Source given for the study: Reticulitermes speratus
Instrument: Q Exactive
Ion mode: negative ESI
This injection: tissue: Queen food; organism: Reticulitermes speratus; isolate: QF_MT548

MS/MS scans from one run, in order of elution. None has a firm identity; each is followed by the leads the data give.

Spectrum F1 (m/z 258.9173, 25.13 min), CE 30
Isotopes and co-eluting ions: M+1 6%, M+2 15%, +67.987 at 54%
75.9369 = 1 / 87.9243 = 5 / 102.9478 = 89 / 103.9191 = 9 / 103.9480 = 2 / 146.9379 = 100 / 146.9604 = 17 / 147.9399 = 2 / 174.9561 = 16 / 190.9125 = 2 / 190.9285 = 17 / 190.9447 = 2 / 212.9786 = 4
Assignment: Likely inorganic or metal-containing ion.

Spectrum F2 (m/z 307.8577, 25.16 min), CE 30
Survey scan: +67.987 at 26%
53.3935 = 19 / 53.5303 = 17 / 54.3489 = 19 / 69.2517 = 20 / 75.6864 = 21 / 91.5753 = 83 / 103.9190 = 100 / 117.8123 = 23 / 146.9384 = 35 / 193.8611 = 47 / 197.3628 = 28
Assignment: Likely inorganic or metal-containing ion.

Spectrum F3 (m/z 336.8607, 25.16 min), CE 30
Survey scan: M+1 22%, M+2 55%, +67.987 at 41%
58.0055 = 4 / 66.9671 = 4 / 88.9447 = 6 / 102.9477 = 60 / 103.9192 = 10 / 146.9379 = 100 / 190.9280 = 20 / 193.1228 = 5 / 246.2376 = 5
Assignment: Likely inorganic or metal-containing ion.

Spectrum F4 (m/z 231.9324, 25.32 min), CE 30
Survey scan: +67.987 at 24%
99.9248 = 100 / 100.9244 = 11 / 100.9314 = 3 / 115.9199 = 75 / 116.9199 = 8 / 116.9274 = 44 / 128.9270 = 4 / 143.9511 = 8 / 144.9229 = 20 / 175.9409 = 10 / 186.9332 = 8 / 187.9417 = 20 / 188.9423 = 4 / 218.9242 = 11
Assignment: Likely inorganic or metal-containing ion.

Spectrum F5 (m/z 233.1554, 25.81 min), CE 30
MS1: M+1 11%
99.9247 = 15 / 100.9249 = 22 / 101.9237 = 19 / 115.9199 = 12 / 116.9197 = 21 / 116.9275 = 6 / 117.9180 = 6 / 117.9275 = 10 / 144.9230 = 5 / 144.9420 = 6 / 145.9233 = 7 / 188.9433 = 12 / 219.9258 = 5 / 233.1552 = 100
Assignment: Likely inorganic or metal-containing ion.

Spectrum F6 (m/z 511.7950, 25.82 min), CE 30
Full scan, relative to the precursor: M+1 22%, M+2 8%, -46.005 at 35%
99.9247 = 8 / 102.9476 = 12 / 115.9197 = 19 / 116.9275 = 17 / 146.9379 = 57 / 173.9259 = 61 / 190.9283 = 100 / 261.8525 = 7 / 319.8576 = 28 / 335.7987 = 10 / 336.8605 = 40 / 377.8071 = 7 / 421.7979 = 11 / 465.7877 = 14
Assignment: Likely inorganic or metal-containing ion.

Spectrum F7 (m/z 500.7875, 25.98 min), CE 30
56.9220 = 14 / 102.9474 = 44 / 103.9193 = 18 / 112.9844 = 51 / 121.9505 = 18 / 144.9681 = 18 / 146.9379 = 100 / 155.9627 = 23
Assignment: Likely inorganic or metal-containing ion.

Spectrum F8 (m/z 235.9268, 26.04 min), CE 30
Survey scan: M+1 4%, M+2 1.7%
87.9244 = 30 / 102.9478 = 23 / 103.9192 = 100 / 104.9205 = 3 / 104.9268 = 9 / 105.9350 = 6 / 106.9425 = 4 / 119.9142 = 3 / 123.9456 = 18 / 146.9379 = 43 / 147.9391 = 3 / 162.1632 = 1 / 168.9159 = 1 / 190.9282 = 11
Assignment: Likely inorganic or metal-containing ion.
